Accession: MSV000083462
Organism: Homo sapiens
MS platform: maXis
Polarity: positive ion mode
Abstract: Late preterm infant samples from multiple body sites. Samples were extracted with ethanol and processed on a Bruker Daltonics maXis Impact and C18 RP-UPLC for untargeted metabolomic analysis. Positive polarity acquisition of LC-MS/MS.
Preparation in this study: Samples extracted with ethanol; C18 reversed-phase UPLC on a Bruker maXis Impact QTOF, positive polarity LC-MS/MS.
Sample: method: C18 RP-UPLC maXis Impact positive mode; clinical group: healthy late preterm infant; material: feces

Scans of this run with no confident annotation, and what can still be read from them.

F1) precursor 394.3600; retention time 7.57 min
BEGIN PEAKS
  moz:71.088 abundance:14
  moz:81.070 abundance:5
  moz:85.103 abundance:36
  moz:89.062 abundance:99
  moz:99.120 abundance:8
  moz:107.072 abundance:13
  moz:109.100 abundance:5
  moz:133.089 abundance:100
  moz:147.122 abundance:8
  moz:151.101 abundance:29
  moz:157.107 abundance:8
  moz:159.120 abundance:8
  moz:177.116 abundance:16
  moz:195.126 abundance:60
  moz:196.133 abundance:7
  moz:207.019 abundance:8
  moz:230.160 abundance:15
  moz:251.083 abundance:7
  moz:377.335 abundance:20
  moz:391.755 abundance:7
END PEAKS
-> Mass differences fit NH3 to 377.335. By mass alone: 85.103 C6H13+.

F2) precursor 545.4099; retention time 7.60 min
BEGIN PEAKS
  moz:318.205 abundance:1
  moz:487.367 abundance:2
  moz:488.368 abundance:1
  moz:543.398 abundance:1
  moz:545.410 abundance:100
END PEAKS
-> Tentative composition C28H58NaO8+. This ion alone may not settle the call.

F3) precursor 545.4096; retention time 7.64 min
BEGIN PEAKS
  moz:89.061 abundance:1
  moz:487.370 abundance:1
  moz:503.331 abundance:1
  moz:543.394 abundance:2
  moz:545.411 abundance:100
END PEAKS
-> Tentative composition C28H58NaO8+. This ion alone may not settle the call.

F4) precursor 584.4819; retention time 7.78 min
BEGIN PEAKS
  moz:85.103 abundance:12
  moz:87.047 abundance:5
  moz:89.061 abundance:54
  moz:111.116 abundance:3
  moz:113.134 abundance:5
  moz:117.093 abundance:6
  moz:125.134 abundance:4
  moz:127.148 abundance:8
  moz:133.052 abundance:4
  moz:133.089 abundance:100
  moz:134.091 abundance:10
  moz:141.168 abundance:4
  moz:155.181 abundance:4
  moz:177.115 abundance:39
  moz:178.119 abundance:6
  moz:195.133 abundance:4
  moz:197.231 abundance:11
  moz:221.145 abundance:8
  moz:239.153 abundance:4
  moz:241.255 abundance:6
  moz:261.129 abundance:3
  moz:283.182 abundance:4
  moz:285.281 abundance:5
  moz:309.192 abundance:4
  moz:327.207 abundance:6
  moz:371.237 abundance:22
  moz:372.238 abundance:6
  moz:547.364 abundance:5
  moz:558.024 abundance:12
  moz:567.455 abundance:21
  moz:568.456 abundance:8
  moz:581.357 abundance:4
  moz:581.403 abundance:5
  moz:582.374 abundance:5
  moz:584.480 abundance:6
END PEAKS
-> Tentative composition C30H66NO9+. A better scan would help confirm this. Estimated probability 0.71.
Peak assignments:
- 85.103: C6H13+
- 89.061: C4H9O2+
- 113.134: C8H17+
- 117.093: C6H13O2+
- 127.148: C9H19+
- 241.255: C16H33O+
- 285.281: C18H37O2+
- 309.192: C14H29O7+
- 567.455: C30H63O9+ (NH3 lost)
- 584.480: C30H66NO9+ precursor

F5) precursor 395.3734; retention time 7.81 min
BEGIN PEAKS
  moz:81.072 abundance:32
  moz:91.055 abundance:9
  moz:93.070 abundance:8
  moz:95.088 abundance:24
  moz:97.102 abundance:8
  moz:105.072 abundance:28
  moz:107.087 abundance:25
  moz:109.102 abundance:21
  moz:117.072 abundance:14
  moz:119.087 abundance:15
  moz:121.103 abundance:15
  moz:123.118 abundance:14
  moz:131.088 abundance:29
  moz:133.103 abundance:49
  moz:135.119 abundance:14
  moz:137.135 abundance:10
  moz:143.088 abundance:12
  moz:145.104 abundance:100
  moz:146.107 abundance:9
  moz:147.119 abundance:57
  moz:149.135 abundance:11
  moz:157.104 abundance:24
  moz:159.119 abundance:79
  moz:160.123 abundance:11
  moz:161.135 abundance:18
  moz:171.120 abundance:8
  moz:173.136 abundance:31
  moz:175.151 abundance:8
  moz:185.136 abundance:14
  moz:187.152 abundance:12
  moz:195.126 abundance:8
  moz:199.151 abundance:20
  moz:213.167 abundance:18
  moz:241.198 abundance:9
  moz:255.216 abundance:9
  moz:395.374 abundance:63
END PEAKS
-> Tentative composition C29H47+. A better scan would help confirm this. Estimated probability 0.87.
Peak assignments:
- 81.072: C6H9+
- 91.055: C7H7+
- 93.070: C7H9+
- 95.088: C7H11+
- 97.102: C7H13+
- 105.072: C8H9+
- 107.087: C8H11+
- 109.102: C8H13+
- 117.072: C9H9+
- 119.087: C9H11+
- 121.103: C9H13+
- 123.118: C9H15+
- 133.103: C10H13+
- 135.119: C10H15+
- 137.135: C10H17+
- 147.119: C11H15+
- 157.104: C12H13+
- 159.119: C12H15+
- 213.167: C16H21+
- 241.198: C18H25+

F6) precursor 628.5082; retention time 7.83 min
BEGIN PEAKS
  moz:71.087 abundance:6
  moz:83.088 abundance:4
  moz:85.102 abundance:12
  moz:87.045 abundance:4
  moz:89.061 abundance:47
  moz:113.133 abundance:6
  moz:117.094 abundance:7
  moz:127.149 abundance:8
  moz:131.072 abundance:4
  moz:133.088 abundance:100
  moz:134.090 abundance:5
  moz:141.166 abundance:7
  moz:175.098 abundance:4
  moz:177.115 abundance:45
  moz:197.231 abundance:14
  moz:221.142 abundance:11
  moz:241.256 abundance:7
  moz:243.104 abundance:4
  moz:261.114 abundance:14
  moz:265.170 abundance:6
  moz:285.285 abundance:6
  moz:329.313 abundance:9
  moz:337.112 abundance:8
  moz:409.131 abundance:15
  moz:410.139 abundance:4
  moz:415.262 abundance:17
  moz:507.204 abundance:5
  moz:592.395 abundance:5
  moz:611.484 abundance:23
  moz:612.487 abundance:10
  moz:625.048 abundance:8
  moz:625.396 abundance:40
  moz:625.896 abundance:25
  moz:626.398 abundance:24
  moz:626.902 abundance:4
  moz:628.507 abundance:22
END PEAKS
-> Tentative composition C32H70NO10+. A better scan would help confirm this. Estimated probability 0.65.
Peak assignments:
- 71.087: C5H11+
- 83.088: C6H11+
- 85.102: C6H13+
- 87.045: C4H7O2+
- 89.061: C4H9O2+
- 113.133: C8H17+
- 127.149: C9H19+
- 133.088: C6H13O3+
- 175.098: C8H15O4+
- 241.256: C16H33O+
- 628.507: C32H70NO10+ precursor

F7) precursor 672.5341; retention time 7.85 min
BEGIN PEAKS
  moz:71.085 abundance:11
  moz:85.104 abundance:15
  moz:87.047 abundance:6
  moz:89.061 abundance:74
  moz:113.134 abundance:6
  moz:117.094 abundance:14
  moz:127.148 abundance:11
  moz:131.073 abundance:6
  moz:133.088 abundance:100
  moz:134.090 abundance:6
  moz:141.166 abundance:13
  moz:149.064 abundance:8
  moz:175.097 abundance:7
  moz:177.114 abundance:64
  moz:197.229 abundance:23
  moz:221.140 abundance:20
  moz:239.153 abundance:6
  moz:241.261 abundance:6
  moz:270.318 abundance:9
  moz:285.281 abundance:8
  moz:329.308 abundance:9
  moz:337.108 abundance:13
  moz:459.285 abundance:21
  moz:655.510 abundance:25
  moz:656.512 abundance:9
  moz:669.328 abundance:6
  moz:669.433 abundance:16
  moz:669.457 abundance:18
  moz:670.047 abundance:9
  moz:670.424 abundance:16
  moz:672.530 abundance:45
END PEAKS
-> Tentative composition C34H74NO11+. A better scan would help confirm this. Estimated probability 0.66.
Peak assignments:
- 71.085: C5H11+
- 89.061: C4H9O2+
- 113.134: C8H17+
- 127.148: C9H19+
- 133.088: C6H13O3+
- 141.166: C10H21+
- 175.097: C8H15O4+
- 177.114: C8H17O4+
- 197.229: C14H29+
- 221.140: C10H21O5+
- 270.318: C18H40N+
- 285.281: C18H37O2+
- 329.308: C20H41O3+
- 459.285: C20H43O11+
- 672.530: C34H74NO11+ precursor
Chance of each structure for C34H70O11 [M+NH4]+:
- CCCCCCCCCCCCCCOCCOCCOCCOCCOCCOCCOCCOCCOCCOCCO: 0.15
- other: 0.85

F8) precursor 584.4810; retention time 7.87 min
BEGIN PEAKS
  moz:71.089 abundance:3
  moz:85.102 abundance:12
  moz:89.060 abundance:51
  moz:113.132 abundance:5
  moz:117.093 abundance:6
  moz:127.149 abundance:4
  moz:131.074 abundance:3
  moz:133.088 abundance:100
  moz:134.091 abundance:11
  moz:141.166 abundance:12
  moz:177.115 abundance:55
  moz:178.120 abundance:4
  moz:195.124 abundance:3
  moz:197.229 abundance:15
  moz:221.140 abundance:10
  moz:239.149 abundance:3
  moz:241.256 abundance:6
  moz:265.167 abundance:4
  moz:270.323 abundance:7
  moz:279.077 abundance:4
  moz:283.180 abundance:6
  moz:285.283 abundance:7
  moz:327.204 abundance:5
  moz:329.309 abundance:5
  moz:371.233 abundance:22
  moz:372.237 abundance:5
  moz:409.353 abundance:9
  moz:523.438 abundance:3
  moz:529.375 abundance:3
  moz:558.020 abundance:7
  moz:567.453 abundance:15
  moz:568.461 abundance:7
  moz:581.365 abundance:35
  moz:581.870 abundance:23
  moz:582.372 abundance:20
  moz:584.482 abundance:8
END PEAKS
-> Tentative composition C30H66NO9+. A better scan would help confirm this. Estimated probability 0.64.
Peak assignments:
- 85.102: C6H13+
- 89.060: C4H9O2+
- 113.132: C8H17+
- 117.093: C6H13O2+
- 133.088: C6H13O3+
- 197.229: C14H29+
- 221.140: C10H21O5+
- 241.256: C16H33O+
- 285.283: C18H37O2+
- 327.204: C14H31O8+
- 371.233: C16H35O9+
- 567.453: C30H63O9+ (NH3 lost)
- 584.482: C30H66NO9+ precursor

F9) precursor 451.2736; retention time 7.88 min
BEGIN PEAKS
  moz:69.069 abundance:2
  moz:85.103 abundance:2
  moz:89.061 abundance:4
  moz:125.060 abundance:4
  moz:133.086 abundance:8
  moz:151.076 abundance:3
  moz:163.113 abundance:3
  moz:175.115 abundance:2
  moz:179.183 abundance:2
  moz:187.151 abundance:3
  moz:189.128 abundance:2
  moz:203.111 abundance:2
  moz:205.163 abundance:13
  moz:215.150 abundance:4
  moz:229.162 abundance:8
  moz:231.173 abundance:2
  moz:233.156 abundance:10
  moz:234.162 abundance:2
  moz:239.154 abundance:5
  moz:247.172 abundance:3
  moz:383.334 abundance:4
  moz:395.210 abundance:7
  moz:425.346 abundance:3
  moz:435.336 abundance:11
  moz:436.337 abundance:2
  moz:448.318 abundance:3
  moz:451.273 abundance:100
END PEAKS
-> Tentative composition C23H40NaO7+. This ion alone may not settle the call. Estimated probability 0.65.
Peak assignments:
- 69.069: C5H9+
- 85.103: C6H13+
- 89.061: C4H9O2+
- 125.060: C7H9O2+
- 133.086: C6H13O3+
- 151.076: C9H11O2+
- 163.113: C11H15O+
- 187.151: C14H19+
- 229.162: C16H21O+
- 233.156: C15H21O2+
- 247.172: C16H23O2+
- 395.210: C19H32NaO7+ (C4H8 lost)
- 451.273: C23H40NaO7+ precursor

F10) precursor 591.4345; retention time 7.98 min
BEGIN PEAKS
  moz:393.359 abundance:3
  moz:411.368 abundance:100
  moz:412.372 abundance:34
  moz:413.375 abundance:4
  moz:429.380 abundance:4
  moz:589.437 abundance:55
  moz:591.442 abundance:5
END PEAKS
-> Tentative composition C35H59O7+. A better scan would help confirm this. Estimated probability 0.68.
Peak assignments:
- 411.368: C29H47O+
Chance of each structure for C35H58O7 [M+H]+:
- CCC(CCC(C)C1CCC2C3C(=O)C=C4CC(OC5OC(CO)C(O)C(O)C5O)CCC4(C)C3CCC12C)C(C)C: 0.30
- other: 0.70

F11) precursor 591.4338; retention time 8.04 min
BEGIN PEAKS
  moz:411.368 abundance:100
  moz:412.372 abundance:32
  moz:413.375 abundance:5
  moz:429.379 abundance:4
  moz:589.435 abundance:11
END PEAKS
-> Tentative composition C35H59O7+. A better scan would help confirm this. Estimated probability 0.66.
Peak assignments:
- 411.368: C29H47O+
- 429.379: C29H49O2+
Chance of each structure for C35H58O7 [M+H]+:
- CCC(CCC(C)C1CCC2C3C(=O)C=C4CC(OC5OC(CO)C(O)C(O)C5O)CCC4(C)C3CCC12C)C(C)C: 0.18
- other: 0.82

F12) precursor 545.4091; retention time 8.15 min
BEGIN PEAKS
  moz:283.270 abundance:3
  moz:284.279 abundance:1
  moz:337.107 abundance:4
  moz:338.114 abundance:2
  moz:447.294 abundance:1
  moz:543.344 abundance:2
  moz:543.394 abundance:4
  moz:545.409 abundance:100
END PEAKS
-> Tentative composition C28H58NaO8+. This ion alone may not settle the call.

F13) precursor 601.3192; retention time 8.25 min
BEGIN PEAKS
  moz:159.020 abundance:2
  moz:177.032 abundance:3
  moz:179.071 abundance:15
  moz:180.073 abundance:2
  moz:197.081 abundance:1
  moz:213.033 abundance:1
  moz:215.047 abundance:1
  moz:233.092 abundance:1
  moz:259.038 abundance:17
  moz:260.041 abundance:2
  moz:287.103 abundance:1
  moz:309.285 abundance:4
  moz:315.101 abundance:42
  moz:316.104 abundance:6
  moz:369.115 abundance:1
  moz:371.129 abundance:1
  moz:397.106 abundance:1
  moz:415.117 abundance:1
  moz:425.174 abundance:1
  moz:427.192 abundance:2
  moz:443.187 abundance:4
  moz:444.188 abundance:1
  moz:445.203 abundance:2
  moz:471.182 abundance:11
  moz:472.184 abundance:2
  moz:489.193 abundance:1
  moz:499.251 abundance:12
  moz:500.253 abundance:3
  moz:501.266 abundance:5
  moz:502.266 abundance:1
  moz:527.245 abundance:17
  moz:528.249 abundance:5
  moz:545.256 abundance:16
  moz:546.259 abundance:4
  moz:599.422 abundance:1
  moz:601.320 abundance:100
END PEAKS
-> Ion C28H51NaO10P+, likely [M+Na]+ of C28H51O10P; structure open. A better scan would help confirm this. Estimated probability 0.72.
Peak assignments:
- 471.182: C20H33NaO9P+
- 527.245: C24H41NaO9P+ (C4H10O lost)
- 545.256: C24H43NaO10P+ (C4H8 lost)
- 601.320: C28H51NaO10P+ precursor

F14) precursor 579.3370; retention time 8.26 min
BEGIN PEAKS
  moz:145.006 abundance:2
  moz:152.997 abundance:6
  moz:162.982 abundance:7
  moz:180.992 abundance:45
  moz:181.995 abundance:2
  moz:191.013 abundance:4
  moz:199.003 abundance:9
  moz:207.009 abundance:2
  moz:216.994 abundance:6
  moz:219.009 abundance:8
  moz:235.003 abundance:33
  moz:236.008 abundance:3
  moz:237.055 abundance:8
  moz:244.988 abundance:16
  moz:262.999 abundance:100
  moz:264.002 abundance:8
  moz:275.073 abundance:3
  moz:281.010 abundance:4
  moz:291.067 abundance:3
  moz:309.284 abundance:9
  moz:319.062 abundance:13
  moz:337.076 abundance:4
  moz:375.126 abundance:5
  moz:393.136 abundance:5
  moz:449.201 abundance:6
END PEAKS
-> Tentative composition C28H52O10P+. A better scan would help confirm this.

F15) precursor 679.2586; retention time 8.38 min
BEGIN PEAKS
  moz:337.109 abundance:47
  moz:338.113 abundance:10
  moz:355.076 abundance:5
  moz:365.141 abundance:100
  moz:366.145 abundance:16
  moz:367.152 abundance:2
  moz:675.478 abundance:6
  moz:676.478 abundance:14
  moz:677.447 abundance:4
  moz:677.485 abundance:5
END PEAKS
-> Ranked ion formulas (unconfirmed): C40H39O10+ 0.22.

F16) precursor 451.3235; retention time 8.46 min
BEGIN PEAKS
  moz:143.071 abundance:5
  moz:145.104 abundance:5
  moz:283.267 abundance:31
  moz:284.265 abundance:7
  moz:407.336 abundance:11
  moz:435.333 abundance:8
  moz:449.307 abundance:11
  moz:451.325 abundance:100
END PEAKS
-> Tentative composition C30H43O3+. A better scan would help confirm this. Estimated probability 0.71.
Peak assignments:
- 143.071: C7H11O3+
- 283.267: C18H35O2+
- 407.336: C29H43O+ (CO2 lost)
- 451.325: C30H43O3+ precursor
